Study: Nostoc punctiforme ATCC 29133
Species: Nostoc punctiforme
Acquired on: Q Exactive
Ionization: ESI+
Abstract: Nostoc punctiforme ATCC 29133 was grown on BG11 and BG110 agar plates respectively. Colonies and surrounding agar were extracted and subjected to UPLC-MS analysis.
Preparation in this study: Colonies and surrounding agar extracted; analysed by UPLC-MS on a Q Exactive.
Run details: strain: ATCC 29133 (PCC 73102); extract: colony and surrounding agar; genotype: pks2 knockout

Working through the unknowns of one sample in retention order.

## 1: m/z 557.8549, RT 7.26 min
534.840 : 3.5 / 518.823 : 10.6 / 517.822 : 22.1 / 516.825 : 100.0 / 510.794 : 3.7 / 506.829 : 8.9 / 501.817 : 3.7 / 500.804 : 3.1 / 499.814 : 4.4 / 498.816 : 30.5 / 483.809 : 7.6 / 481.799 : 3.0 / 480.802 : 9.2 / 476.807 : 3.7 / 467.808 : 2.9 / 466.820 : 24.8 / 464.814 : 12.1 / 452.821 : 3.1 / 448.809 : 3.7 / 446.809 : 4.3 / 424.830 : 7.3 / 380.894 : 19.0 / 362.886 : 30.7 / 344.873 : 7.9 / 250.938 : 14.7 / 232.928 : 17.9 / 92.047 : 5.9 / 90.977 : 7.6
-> Likely inorganic or metal-containing ion. Confidence 0.80.

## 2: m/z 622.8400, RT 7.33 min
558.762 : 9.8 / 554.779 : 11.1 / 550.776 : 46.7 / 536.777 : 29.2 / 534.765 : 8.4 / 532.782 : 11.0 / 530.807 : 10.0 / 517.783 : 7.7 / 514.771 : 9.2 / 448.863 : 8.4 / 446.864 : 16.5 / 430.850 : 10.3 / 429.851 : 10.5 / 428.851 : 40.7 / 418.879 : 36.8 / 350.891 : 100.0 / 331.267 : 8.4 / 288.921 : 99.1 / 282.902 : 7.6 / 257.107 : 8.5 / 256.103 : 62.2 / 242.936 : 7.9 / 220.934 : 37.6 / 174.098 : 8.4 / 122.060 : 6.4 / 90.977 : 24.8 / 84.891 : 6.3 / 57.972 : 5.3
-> Likely inorganic or metal-containing ion. Confidence 0.80.

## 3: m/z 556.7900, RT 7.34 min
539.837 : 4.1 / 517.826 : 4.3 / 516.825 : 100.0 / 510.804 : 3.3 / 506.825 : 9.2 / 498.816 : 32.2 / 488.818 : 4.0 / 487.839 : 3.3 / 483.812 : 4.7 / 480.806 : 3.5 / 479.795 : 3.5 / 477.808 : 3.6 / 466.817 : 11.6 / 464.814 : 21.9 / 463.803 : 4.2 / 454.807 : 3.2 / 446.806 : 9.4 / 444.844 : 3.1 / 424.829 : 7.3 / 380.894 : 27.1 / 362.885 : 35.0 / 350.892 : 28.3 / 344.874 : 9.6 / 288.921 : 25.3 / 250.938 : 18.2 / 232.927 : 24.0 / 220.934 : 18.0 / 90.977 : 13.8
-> Likely inorganic or metal-containing ion. Confidence 0.80.

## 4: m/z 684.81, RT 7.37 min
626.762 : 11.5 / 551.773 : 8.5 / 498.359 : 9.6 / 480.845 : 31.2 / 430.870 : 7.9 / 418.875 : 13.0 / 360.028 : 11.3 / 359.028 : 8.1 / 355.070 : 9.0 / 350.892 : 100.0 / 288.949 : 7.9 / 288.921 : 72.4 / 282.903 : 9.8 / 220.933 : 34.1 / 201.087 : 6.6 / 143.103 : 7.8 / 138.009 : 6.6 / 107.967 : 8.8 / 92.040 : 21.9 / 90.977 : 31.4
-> Likely inorganic or metal-containing ion. Confidence 0.80.

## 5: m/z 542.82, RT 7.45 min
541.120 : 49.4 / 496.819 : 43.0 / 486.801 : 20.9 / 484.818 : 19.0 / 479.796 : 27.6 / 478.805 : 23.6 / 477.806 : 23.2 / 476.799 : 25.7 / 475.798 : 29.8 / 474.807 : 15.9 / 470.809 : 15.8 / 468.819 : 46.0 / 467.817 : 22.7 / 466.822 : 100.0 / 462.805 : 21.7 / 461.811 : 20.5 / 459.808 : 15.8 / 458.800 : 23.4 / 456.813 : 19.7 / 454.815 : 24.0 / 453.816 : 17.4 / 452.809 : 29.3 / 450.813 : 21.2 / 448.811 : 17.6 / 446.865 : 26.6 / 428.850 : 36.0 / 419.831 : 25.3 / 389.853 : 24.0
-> Likely inorganic or metal-containing ion. Confidence 0.80.

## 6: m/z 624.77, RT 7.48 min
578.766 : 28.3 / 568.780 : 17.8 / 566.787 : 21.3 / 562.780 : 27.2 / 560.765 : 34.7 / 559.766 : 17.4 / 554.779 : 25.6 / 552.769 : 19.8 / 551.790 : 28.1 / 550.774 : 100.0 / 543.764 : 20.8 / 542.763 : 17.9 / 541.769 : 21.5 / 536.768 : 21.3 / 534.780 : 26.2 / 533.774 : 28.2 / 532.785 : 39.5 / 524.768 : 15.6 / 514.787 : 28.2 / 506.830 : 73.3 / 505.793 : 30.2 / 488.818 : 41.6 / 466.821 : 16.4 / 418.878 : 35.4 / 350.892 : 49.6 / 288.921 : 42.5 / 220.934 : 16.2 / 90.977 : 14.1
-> Likely inorganic or metal-containing ion. Confidence 0.65.

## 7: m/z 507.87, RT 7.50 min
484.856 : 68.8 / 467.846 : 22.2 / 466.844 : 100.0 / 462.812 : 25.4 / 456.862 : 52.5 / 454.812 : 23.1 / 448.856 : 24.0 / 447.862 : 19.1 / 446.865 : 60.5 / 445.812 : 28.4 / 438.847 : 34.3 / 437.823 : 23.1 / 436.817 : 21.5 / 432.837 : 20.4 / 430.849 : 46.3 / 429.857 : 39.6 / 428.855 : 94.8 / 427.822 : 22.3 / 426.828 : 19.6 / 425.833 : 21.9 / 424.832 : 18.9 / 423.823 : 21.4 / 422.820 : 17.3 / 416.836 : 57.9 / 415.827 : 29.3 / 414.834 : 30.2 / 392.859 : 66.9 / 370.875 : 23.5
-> Likely inorganic or metal-containing ion. Confidence 0.80.

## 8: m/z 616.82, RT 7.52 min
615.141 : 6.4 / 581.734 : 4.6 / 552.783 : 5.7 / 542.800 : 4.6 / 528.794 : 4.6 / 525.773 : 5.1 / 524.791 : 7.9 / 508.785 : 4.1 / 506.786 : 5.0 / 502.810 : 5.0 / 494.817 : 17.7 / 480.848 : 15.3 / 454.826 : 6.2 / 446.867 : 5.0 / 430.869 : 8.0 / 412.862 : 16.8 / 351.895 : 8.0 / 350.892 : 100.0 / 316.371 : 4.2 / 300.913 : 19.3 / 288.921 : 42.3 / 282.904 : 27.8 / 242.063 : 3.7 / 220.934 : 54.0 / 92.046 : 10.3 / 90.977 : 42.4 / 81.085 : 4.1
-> Likely inorganic or metal-containing ion. Confidence 0.80.

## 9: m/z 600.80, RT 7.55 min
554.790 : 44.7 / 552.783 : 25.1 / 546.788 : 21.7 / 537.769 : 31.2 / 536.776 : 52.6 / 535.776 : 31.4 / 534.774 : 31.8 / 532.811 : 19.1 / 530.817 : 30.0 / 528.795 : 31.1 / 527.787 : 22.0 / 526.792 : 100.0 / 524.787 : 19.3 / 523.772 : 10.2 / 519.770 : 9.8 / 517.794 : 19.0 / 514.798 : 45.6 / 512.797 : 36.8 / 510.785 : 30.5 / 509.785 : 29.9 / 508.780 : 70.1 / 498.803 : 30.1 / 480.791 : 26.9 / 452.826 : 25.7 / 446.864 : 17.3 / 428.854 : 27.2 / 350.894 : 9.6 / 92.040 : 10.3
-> Likely inorganic or metal-containing ion. Confidence 0.80.

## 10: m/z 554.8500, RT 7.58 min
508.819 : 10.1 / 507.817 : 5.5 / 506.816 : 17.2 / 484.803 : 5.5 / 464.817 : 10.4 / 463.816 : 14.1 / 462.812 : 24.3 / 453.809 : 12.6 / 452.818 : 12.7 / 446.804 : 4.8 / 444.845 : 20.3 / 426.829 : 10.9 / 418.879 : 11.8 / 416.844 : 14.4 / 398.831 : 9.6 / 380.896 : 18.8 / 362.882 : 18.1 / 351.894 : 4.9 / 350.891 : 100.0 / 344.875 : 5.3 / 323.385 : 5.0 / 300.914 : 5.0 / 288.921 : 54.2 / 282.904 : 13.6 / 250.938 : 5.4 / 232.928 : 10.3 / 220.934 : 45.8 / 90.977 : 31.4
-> Likely inorganic or metal-containing ion. Confidence 0.80.

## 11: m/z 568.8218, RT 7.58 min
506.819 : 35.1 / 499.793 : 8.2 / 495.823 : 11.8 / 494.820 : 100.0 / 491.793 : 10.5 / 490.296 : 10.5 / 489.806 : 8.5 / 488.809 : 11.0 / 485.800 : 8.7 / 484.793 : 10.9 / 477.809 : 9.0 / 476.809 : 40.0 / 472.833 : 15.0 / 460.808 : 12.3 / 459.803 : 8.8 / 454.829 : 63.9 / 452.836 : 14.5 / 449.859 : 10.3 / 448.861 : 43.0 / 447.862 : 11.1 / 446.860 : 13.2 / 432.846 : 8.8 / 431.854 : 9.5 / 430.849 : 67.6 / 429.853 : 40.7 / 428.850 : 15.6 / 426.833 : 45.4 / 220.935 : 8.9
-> Likely inorganic or metal-containing ion. Confidence 0.80.

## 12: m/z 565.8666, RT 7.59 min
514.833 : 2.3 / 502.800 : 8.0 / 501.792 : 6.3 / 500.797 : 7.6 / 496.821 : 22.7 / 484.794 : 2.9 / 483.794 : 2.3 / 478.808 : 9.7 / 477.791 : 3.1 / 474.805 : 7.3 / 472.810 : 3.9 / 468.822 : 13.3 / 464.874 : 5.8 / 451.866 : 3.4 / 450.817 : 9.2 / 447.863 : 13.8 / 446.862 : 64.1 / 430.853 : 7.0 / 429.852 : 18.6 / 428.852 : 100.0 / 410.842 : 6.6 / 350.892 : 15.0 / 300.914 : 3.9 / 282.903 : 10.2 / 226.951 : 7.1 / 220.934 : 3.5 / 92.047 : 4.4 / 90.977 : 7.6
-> Likely inorganic or metal-containing ion. Confidence 0.80.

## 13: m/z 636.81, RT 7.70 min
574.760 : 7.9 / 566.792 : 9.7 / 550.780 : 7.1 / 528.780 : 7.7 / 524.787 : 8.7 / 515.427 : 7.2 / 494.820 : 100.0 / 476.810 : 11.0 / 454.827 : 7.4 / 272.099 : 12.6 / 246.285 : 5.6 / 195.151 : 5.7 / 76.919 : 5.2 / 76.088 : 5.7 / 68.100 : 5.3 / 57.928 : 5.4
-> Likely inorganic or metal-containing ion. Confidence 0.80.

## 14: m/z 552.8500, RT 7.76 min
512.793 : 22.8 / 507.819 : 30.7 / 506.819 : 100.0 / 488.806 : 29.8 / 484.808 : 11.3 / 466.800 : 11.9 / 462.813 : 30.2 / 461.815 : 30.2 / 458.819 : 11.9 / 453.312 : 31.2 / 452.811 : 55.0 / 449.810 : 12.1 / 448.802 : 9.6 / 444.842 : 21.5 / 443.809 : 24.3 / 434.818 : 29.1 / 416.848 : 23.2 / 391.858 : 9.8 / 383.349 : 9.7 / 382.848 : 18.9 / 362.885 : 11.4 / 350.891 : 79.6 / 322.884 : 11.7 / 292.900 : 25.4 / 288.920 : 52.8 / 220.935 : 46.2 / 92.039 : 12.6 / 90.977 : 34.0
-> Likely inorganic or metal-containing ion. Confidence 0.80.

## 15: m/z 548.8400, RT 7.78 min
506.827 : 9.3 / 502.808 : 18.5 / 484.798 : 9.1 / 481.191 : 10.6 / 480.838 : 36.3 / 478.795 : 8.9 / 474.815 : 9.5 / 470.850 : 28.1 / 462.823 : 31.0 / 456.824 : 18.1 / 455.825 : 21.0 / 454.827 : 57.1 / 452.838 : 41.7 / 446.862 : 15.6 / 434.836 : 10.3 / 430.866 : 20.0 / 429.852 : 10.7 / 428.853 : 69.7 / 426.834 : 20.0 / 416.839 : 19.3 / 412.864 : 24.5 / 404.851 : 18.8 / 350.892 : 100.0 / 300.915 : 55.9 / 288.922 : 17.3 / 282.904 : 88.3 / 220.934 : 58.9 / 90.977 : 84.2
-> Likely inorganic or metal-containing ion. Confidence 0.80.

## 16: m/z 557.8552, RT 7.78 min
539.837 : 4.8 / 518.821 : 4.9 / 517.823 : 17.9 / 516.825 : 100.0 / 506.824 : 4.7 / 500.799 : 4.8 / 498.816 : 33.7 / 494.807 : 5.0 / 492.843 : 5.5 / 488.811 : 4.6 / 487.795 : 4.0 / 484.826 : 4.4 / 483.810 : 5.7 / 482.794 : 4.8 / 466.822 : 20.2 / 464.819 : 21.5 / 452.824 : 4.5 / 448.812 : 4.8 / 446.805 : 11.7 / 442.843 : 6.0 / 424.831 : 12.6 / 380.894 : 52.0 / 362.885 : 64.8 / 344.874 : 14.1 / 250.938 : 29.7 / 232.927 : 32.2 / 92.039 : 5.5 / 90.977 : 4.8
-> Likely inorganic or metal-containing ion. Confidence 0.80.

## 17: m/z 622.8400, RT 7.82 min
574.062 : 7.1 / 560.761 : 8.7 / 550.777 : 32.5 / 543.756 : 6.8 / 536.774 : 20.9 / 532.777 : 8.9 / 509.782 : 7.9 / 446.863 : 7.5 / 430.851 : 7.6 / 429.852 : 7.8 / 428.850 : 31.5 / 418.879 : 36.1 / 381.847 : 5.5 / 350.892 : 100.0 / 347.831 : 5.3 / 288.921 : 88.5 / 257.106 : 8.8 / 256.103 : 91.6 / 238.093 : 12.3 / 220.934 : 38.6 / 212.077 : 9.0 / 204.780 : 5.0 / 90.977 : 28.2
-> Likely inorganic or metal-containing ion. Confidence 0.80.

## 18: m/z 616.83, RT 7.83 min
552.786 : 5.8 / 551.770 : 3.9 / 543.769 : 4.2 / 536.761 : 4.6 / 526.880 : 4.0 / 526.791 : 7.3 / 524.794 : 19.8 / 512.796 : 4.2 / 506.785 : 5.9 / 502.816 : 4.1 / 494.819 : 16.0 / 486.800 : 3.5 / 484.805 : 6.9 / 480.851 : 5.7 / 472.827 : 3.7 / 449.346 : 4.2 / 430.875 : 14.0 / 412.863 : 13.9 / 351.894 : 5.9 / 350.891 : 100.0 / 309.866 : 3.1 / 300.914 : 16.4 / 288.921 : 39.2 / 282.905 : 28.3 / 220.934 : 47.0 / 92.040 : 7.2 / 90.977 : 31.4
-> Likely inorganic or metal-containing ion. Confidence 0.80.

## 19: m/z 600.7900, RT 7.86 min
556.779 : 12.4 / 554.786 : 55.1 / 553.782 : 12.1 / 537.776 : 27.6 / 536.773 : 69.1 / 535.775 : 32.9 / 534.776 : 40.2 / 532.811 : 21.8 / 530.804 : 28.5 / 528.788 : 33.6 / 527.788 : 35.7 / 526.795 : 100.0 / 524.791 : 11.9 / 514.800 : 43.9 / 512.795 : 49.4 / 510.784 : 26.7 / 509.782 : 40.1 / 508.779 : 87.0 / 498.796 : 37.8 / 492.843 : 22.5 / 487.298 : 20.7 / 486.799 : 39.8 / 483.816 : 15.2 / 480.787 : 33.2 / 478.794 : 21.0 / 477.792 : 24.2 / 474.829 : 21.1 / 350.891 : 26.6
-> Likely inorganic or metal-containing ion. Confidence 0.65.
